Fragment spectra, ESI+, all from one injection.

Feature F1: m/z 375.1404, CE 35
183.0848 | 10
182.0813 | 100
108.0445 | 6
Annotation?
[M+NH4]+ of C15H19NO9; a weak lead is COc1cc(NC(C)=O)ccc1OC1OC(C(=O)O)C(O)C(O)C1O or something close to it. Likely class: Organooxygen compounds. Retention time: 237 s.
Peak assignments: 108.0445 = C6H6NO+; 182.0813 = C9H12NO3+
Candidates for C15H19NO9 [M+NH4]+, with the chance of each: 63% COc1cc(NC(C)=O)ccc1OC1OC(C(=O)O)C(O)C(O)C1O; 5% COc1ccc(NC(C)=O)cc1OC1OC(C(=O)O)C(O)C(O)C1O (in silico); 32% none of these

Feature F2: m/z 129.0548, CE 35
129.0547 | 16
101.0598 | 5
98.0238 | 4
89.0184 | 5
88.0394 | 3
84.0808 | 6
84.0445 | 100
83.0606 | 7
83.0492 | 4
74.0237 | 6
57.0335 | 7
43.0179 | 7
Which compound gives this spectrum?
Composition C6H9O3+; not identified further. May be an in-source fragment. Much of the strong signal is not assigned to this ion. Retention time: 249 s.

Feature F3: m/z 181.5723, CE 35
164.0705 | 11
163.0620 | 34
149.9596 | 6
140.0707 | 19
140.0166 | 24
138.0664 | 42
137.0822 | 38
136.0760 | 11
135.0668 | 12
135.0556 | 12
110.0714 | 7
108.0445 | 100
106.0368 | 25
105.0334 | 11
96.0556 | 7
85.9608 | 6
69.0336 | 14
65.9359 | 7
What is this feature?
Not annotated. Retention time: 241 s.

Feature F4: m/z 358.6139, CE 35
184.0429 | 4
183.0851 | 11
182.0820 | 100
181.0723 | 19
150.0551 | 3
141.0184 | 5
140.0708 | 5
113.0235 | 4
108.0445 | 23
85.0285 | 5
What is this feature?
Fragments with one fitting formula: 140.0708 C7H10NO2+, 108.0445 C6H6NO+. Retention time: 239 s.

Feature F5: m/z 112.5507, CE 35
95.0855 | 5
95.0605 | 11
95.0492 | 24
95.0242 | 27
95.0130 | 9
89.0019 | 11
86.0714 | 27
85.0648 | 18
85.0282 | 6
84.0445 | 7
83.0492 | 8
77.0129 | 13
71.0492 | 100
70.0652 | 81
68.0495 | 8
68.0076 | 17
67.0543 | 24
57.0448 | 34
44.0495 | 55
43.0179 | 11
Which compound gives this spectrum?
No confident match or formula. Retention time: 214 s.

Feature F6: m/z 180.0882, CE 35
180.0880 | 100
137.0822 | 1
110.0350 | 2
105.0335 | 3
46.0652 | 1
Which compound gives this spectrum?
Composition C7H10N5O+; not identified further. May be an in-source fragment. Retention time: 245 s.

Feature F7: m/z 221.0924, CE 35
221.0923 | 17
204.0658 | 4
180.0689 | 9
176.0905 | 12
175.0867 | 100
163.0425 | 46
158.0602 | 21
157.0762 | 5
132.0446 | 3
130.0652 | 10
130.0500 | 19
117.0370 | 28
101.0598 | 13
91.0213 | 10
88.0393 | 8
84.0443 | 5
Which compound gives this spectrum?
Tentatively Oxindolylalanine, NC(CC1C(=O)Nc2ccccc21)C(=O)O (C11H12N2O3, [M+H]+). Retention time: 206 s.
Peak assignments: 84.0443 = C4H6NO+; 88.0393 = C3H6NO2+; 101.0598 = C5H9O2+; 130.0500 = C5H8NO3+ (C6H5N lost); 130.0652 = C9H8N+ (C2H5NO3 lost); 157.0762 = C10H9N2+ (CH2O2 + H2O lost); 158.0602 = C10H8NO+ (CH5NO2 lost); 175.0867 = C10H11N2O+ (CH2O2 lost); 221.0923 = C11H13N2O3+ precursor
Candidates for C11H12N2O3 [M+H]+, with the chance of each: 64% Oxindolylalanine, NC(CC1C(=O)Nc2ccccc21)C(=O)O; 5% O=C(O)C1CC2c3ccccc3NOC2N1; 31% none of these

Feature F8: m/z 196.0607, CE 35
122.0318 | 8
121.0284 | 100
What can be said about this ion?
Composition C9H10NO4+; not identified further. Retention time: 232 s.
Peak assignments: 121.0284 = C7H5O2+ (C2H5NO2 lost)

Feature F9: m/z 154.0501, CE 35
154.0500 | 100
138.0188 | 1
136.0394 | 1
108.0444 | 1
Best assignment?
Likely formula C7H7NO3 ([M+H]+, ion C7H8NO3+). Retention time: 200 s.
Peak assignments: 108.0444 = C6H6NO+ (CH2O2 lost); 136.0394 = C7H6NO2+ (H2O lost); 138.0188 = C6H4NO3+ (CH4 lost); 154.0500 = C7H8NO3+ precursor
Candidates for C7H7NO3 [M+H]+, with the chance of each: 16% 5-Aminosalicylic acid, Nc1ccc(O)c(C(=O)O)c1; 9% 3-Hydroxyanthranilic acid, Nc1c(O)cccc1C(=O)O; 4% 3-amino-4-hydroxybenzoic acid, Nc1cc(C(=O)O)ccc1O; 71% none of these

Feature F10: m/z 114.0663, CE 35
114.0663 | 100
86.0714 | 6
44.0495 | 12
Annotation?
Likely Creatinine, CN1CC(=O)NC1=N (C4H7N3O, [M+H]+). Retention time: 225 s.
Peak assignments: 44.0495 = C2H6N+ (C2H2N2O lost); 86.0714 = C3H8N3+ (CO lost); 114.0663 = C4H8N3O+ precursor
Candidates for C4H7N3O [M+H]+, with the chance of each: 85% Creatinine, CN1CC(=O)NC1=N; 15% none of these

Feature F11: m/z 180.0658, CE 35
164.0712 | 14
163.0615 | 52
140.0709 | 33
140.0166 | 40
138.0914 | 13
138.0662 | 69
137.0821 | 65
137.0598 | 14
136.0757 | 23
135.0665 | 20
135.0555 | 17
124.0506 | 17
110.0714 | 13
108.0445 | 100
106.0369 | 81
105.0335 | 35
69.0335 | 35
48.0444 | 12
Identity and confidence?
Best ion formula, uncertain: C9H10NO3+. Retention time: 242 s.

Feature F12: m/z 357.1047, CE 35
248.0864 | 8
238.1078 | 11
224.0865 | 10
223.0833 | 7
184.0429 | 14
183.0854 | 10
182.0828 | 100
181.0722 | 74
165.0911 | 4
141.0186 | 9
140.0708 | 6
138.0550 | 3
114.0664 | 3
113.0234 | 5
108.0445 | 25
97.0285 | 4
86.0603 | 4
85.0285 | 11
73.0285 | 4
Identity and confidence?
Losses from the precursor: C6H8O6 to 181.0722. Fragments with one fitting formula: 141.0186 C6H5O4+, 140.0708 C7H10NO2+, 113.0234 C5H5O3+, 108.0445 C6H6NO+, 85.0285 C4H5O2+. Retention time: 240 s.

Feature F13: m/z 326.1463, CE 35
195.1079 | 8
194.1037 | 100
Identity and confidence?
Best ion formula, uncertain: C13H20N5O5+. Likely class: Purine nucleosides. Retention time: 227 s.
Peak assignments: 194.1037 = C8H12N5O+

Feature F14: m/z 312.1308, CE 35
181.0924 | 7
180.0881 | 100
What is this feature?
[M+H]+ of C12H17N5O5; a weak lead is N2,N2-Dimethylguanosine, CN(C)c1nc2c(ncn2C2OC(CO)C(O)C2O)c(=O)[nH]1 or something close to it. Likely class: Purine nucleosides. Retention time: 244 s.
Peak assignments: 180.0881 = C7H10N5O+
Candidates for C12H17N5O5 [M+H]+, with the chance of each: 28% N2,N2-Dimethylguanosine, CN(C)c1nc2c(ncn2C2OC(CO)C(O)C2O)c(=O)[nH]1; 4% CCNc1nc2c(=O)[nH]cnc2n1C1OC(CO)C(O)C1O; 68% none of these

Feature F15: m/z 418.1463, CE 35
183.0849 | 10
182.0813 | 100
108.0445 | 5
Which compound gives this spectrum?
Best ion formula, uncertain: C16H24N3O10+. Retention time: 237 s.
Peak assignments: 108.0445 = C6H6NO+; 182.0813 = C9H12NO3+

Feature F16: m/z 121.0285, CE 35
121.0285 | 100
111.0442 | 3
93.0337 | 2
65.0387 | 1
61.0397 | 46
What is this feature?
Best ion formula, uncertain: C7H5O2+. Retention time: 235 s.

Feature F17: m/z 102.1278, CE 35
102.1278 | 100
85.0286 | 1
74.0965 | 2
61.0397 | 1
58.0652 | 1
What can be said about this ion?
Likely formula C6H15N ([M+H]+, ion C6H16N+). Likely class: Organonitrogen compounds. Retention time: 209 s.
Peak assignments: 58.0652 = C3H8N+ (C3H8 lost); 74.0965 = C4H12N+ (C2H4 lost); 102.1278 = C6H16N+ precursor
Candidates for C6H15N [M+H]+, with the chance of each: 41% Triethylamine, CCN(CC)CC; 15% hexylamine, CCCCCCN; 3% 1,3-Dimethylbutylamine, CC(C)CC(C)N; 41% none of these

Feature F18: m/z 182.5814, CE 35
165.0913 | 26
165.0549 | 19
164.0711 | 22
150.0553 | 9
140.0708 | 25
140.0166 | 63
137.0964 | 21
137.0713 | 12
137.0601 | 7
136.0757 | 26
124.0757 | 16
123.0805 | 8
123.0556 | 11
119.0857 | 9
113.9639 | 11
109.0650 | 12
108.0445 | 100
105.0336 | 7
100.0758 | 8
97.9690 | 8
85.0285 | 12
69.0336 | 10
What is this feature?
No confident match or formula. Retention time: 242 s.

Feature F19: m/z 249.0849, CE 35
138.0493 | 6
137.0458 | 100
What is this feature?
[M+Na]+ of C10H14N2O4; a weak lead is PyroGlu-Pro, O=C1CCC(C(=O)N2CCCC2C(=O)O)N1 or something close to it. Likely class: Carboxylic acids and derivatives. Another ion of the same compound would help confirm this. Retention time: 220 s.

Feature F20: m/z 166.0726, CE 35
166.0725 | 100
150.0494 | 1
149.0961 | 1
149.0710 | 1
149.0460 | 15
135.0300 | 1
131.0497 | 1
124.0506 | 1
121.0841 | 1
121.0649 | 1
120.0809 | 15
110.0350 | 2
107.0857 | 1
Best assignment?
Composition C6H8N5O+; not identified further. Retention time: 203 s.

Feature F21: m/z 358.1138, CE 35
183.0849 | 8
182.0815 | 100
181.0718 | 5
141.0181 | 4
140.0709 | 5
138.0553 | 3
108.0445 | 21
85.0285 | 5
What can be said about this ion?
[M+H]+ of C15H19NO9; a weak lead is COc1cc(NC(C)=O)ccc1OC1OC(C(=O)O)C(O)C(O)C1O or something close to it. Likely class: Organooxygen compounds. Retention time: 238 s.
Peak assignments: 85.0285 = C4H5O2+; 108.0445 = C6H6NO+; 140.0709 = C7H10NO2+; 141.0181 = C6H5O4+; 182.0815 = C9H12NO3+
Candidates for C15H19NO9 [M+H]+, with the chance of each: 67% COc1cc(NC(C)=O)ccc1OC1OC(C(=O)O)C(O)C(O)C1O; 3% COc1ccc(NC(C)=O)cc1OC1OC(C(=O)O)C(O)C(O)C1O (in silico); 30% none of these

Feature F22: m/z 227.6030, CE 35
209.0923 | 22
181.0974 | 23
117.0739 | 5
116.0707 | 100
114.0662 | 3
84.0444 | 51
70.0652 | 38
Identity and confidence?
Not annotated. Retention time: 217 s.

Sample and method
MS platform: Thermo Orbitrap Exploris 480
Run type: pooled QC
Sample: chromatography: Reversed phase; ACQUITY UPLC HSS C18 (100 x 2.1mm,1.8um); sample source: Solvent Mixture
Study: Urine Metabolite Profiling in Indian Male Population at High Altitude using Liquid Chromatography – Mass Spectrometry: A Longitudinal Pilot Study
